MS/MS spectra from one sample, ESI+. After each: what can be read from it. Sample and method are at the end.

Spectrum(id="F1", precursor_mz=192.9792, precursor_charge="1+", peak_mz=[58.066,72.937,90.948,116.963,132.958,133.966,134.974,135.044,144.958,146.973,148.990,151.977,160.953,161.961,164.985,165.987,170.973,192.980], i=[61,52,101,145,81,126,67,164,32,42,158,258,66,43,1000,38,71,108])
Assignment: Reads as inorganic or metal-containing ion. Confidence 0.80. RT 8.3 min.

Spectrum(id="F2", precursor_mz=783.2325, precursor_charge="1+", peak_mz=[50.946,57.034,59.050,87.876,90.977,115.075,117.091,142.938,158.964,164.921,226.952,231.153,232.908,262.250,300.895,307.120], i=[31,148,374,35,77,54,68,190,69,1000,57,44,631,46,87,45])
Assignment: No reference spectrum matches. Formula: undetermined. Fragments with one fitting formula: 59.050 C3H7O+, 57.034 C3H5O+. RT 7.5 min.

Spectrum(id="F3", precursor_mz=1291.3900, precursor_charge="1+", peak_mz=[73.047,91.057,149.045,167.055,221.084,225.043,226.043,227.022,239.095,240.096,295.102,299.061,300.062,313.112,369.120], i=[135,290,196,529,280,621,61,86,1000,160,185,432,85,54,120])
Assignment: Reads as siloxane background ion. Confidence 0.95. RT 7.3 min.

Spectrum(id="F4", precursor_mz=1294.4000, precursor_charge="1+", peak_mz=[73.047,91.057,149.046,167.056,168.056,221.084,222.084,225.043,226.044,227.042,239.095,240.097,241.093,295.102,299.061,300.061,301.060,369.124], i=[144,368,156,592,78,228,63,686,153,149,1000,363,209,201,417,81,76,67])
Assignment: Reads as siloxane background ion. Confidence 0.95. RT 7.2 min.

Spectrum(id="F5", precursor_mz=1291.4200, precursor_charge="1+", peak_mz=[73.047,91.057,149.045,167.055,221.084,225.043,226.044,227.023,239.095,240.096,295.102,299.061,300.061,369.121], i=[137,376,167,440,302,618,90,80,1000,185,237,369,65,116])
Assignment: Reads as siloxane background ion. Confidence 0.95. RT 7.2 min.

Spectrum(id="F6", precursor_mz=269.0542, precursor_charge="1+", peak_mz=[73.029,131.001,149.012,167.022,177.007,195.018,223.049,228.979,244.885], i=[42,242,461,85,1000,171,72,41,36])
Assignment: Reads as metal adduct ion. Confidence 0.77. RT 8.2 min.

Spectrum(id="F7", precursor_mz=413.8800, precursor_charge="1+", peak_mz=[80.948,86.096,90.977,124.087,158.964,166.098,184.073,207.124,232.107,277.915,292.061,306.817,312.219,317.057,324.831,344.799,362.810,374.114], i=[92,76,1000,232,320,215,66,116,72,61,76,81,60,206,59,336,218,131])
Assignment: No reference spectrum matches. Formula: undetermined. Fragments with one fitting formula: 86.096 C5H12N+. RT 7.7 min.

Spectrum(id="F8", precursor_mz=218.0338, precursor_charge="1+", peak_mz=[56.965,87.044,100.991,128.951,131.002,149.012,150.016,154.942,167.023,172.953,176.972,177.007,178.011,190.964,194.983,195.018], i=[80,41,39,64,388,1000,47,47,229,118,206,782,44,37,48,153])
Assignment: Reads as metal adduct ion. A better scan would help confirm this. Confidence 0.80. RT 8.0 min.

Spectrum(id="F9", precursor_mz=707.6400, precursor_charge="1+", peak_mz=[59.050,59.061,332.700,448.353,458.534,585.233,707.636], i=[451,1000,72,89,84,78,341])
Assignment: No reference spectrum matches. Formula: undetermined. Fragments with one fitting formula: 59.061 C2H7N2+, 59.050 C3H7O+. RT 6.9 min.

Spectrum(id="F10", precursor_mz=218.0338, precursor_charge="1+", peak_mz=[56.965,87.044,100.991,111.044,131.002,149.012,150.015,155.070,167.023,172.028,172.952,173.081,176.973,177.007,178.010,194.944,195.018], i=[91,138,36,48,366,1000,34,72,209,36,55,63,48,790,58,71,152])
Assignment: Reads as metal adduct ion. Confidence 0.84. RT 8.3 min.

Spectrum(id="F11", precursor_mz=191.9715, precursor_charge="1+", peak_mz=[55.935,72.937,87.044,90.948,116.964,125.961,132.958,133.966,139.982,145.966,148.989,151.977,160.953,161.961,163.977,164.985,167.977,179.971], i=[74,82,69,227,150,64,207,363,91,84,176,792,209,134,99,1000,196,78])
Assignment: Reads as inorganic or metal-containing ion. Confidence 0.80. RT 8.1 min.

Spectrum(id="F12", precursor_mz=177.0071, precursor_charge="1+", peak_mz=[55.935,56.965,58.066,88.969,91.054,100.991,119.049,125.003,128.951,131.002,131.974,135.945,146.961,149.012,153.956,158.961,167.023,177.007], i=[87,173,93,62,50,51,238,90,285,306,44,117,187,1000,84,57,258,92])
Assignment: Reads as iron adduct ion (FeC2H9N4O2+). Confidence 0.84. RT 8.3 min.

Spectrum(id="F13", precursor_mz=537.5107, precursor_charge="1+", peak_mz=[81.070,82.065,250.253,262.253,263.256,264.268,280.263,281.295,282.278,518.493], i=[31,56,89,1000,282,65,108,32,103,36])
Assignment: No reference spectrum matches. Tentative formulas, best first: C37H65N2+ (score 0.16, explains 55%). Fragments with one fitting formula: 82.065 C5H8N+. RT 6.5 min.

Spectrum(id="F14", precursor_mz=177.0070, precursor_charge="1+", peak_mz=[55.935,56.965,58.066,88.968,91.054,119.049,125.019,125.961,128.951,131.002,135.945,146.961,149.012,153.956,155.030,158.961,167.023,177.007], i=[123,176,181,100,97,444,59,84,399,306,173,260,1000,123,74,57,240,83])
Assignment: Reads as metal adduct ion. Confidence 0.64. RT 8.0 min.

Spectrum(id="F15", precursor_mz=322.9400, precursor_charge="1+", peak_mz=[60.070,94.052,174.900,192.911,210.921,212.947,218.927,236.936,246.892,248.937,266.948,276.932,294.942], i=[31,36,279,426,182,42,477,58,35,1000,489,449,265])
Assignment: Reads as inorganic or metal-containing ion. Confidence 0.80. RT 8.4 min.

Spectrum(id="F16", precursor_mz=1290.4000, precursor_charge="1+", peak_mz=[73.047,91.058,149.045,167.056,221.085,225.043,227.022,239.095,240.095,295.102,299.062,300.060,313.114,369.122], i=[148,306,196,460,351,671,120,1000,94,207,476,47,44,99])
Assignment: Reads as siloxane background ion. Confidence 0.95. RT 7.1 min.

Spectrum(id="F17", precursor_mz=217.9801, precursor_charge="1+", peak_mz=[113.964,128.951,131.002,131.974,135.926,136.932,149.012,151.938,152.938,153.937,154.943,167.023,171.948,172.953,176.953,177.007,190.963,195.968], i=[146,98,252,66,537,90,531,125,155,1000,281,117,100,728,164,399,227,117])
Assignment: Reads as inorganic or metal-containing ion. Confidence 0.80. RT 7.8 min.

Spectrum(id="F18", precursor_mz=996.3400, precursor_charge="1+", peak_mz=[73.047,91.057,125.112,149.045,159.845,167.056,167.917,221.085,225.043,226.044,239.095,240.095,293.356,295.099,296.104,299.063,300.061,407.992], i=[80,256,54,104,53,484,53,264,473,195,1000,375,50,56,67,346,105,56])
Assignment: Reads as siloxane background ion. Confidence 0.95. RT 6.6 min.

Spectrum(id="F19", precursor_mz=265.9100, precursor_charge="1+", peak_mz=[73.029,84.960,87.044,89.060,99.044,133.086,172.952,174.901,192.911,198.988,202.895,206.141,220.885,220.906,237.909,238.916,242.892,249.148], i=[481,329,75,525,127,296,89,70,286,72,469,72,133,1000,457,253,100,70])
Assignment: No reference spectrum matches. Formula: undetermined. RT 7.9 min.

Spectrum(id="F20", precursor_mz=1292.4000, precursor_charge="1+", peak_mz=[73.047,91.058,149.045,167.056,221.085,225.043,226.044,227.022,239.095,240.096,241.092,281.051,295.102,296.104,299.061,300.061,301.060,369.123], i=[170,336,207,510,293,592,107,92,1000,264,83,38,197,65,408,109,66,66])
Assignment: Reads as siloxane background ion. Confidence 0.95. RT 6.8 min.

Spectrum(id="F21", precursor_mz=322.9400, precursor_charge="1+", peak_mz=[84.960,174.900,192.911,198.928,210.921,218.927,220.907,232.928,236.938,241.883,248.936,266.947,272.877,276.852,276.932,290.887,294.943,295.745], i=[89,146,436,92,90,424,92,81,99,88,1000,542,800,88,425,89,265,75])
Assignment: Reads as inorganic or metal-containing ion. Confidence 0.80. RT 7.9 min.

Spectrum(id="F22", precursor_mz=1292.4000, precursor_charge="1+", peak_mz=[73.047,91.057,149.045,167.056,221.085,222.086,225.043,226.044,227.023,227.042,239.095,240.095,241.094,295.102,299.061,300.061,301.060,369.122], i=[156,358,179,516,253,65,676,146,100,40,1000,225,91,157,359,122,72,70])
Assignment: Reads as siloxane background ion. Confidence 0.95. RT 7.5 min.

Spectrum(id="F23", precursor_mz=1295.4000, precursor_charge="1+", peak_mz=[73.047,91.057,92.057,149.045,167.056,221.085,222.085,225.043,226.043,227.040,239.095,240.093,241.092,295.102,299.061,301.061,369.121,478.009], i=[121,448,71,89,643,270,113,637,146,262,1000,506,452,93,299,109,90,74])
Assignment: Reads as siloxane background ion. Confidence 0.95. RT 7.5 min.

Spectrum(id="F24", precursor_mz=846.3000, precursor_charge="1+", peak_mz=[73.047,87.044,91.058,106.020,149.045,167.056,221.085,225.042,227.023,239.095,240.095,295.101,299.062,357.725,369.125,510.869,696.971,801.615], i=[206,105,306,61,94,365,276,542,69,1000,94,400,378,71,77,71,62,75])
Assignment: Reads as siloxane background ion. Confidence 0.95. RT 6.5 min.

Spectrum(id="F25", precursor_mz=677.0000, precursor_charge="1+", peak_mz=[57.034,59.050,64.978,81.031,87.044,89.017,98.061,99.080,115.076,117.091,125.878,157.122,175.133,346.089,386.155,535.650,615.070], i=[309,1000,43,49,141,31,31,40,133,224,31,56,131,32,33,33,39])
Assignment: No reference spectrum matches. Formula: undetermined. Fragments with one fitting formula: 87.044 C4H7O2+, 59.050 C3H7O+, 57.034 C3H5O+. RT 7.3 min.

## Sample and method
Species: Homo sapiens
MS platform: Q Exactive
Sample metadata: extract: ethanol-water (9:1); time: day 5; method: C18 reverse phase, positive ESI, Q Exactive; material: feces
Keywords: SEED, untargeted metabolomics, fecal
Accession: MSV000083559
